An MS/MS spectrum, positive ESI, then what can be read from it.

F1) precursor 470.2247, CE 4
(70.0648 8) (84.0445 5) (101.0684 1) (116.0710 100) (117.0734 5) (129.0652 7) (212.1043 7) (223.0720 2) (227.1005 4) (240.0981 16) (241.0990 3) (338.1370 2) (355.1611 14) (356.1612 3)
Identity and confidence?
Low-mass fragments fit 116.0710 C5H10NO2+, 70.0648 C4H8N+. No formula scored well. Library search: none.
